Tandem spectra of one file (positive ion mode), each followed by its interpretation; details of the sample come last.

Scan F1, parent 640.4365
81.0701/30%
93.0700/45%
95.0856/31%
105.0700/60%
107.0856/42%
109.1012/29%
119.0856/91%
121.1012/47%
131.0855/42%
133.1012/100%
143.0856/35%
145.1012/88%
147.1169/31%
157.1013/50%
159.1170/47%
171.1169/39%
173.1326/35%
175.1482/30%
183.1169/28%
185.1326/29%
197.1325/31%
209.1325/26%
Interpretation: Tentative composition C42H58NO4+. (p = 0.72). Elutes at 358 s.
Fragment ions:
209.1325 C16H17+
197.1325 C15H17+
185.1326 C14H17+
183.1169 C14H15+
175.1482 C13H19+
173.1326 C13H17+
171.1169 C13H15+
159.1170 C12H15+
157.1013 C12H13+
147.1169 C11H15+
145.1012 C11H13+
143.0856 C11H11+
133.1012 C10H13+
131.0855 C10H11+
121.1012 C9H13+
119.0856 C9H11+
109.1012 C8H13+
107.0856 C8H11+
105.0700 C8H9+
95.0856 C7H11+
93.0700 C7H9+
81.0701 C6H9+

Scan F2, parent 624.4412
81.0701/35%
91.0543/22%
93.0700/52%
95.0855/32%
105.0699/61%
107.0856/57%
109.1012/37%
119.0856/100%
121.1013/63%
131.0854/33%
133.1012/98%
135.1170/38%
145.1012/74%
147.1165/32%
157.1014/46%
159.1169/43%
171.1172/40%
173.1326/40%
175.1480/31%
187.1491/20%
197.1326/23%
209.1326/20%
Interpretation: Tentative composition C42H58NO3+. (p = 0.53). Elutes at 359 s.
Fragment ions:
209.1326 C16H17+
197.1326 C15H17+
187.1491 C14H19+
175.1480 C13H19+
173.1326 C13H17+
171.1172 C13H15+
159.1169 C12H15+
157.1014 C12H13+
147.1165 C11H15+
145.1012 C11H13+
135.1170 C10H15+
133.1012 C10H13+
131.0854 C10H11+
121.1013 C9H13+
119.0856 C9H11+
109.1012 C8H13+
107.0856 C8H11+
105.0699 C8H9+
95.0855 C7H11+
93.0700 C7H9+
91.0543 C7H7+
81.0701 C6H9+

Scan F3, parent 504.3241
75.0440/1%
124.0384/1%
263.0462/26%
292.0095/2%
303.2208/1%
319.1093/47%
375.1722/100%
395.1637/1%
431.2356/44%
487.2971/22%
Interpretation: [M+NH4]+ of C29H43O4P; best candidate, uncertain: CC(C)(C)c1cc2c(c(C(C)(C)C)c1)OP(=O)(O)Oc1c(cc(C(C)(C)C)cc1C(C)(C)C)C2. (p = 0.63). Elutes at 360 s.
Structure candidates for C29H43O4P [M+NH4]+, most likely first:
63% CC(C)(C)c1cc2c(c(C(C)(C)C)c1)OP(=O)(O)Oc1c(cc(C(C)(C)C)cc1C(C)(C)C)C2
37% not listed
Fragment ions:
487.2971 C29H44O4P+ loss of NH3
431.2356 C25H36O4P+ loss of C4H11N
375.1722 C21H28O4P+ loss of C8H19N
319.1093 C17H20O4P+ loss of C12H27N
263.0462 C13H12O4P+

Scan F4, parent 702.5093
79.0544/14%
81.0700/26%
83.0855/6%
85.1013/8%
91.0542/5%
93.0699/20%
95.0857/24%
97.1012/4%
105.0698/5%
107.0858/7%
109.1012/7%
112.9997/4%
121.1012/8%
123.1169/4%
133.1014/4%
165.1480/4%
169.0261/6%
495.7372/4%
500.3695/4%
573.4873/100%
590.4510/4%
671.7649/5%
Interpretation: [M+NH4]+ of C38H69O8P; a weak lead is CCC=CCC=CCC=CCCCCCCCC(=O)OC(COC(=O)CCCCCCCCCCCCCCC)COP(=O)(O)OC or something close to it. Likely class: Glycerophospholipids. (p = 0.60). Elutes at 361 s.
Structure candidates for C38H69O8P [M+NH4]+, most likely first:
60% CCC=CCC=CCC=CCCCCCCCC(=O)OC(COC(=O)CCCCCCCCCCCCCCC)COP(=O)(O)OC
4% CCC=CCC=CCC=CCCCCCCCC(=O)OCC(COP(=O)(O)OC)OC(=O)CCCCCCCCCCCCCCC (in silico)
36% not listed
Fragment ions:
573.4873 C37H65O4+ loss of CH8NO4P
169.0261 C4H10O5P+
123.1169 C9H15+
121.1012 C9H13+
109.1012 C8H13+
107.0858 C8H11+
105.0698 C8H9+
95.0857 C7H11+
93.0699 C7H9+
91.0542 C7H7+
85.1013 C6H13+
83.0855 C6H11+
81.0700 C6H9+
79.0544 C6H7+

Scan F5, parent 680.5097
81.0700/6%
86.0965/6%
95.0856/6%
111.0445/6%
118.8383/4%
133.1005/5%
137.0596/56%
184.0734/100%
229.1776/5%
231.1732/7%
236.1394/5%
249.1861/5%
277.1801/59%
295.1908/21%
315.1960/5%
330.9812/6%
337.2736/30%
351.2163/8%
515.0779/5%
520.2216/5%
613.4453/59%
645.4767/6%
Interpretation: Small ions: 111.0445 C6H7O2+, 95.0856 C7H11+, 86.0965 C5H12N+, 81.0700 C6H9+. Elutes at 362 s.

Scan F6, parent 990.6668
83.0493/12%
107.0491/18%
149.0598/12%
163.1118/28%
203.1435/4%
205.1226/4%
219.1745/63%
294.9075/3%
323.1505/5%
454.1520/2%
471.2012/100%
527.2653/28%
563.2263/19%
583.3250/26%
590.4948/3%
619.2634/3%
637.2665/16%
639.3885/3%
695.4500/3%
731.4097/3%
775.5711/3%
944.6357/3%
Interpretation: Small ions: 163.1118 C11H15O+, 107.0491 C7H7O+, 83.0493 C5H7O+. Elutes at 366 s.

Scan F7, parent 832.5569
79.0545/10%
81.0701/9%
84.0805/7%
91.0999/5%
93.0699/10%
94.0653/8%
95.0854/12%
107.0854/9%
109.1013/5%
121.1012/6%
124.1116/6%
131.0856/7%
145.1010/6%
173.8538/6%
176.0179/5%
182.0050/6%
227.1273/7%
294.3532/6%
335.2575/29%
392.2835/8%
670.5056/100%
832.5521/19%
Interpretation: Mass differences fit C6H10O5 to 670.5056. Small ions: 145.1010 C11H13+, 131.0856 C10H11+, 124.1116 C8H14N+, 121.1012 C9H13+, 109.1013 C8H13+, 107.0854 C8H11+, 95.0854 C7H11+, 94.0653 C6H8N+, 93.0699 C7H9+, 84.0805 C5H10N+, 81.0701 C6H9+, 79.0545 C6H7+. Elutes at 368 s.

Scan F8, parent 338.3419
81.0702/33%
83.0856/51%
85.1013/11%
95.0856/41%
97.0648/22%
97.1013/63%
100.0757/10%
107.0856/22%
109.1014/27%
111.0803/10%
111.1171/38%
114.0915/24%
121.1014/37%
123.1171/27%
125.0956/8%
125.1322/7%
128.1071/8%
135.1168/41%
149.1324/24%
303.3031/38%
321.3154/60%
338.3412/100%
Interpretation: Likely formula C22H43NO ([M+H]+, ion C22H44NO+). (p = 0.97). Elutes at 371 s.
Fragment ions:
338.3412 C22H44NO+ (precursor)
321.3154 C22H41O+ loss of NH3
149.1324 C11H17+ loss of C11H27NO
135.1168 C10H15+
128.1071 C7H14NO+
125.1322 C9H17+
125.0956 C8H13O+
123.1171 C9H15+
121.1014 C9H13+
114.0915 C6H12NO+
111.1171 C8H15+
111.0803 C7H11O+
109.1014 C8H13+
107.0856 C8H11+
100.0757 C5H10NO+
97.1013 C7H13+
97.0648 C6H9O+
95.0856 C7H11+
85.1013 C6H13+
83.0856 C6H11+
81.0702 C6H9+

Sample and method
Sample origin: Cucumis melo
Acquired on: Q Exactive
Material: leaf 3
Treatment: Bacillus FZB42
Dataset: bacterized plants
MassIVE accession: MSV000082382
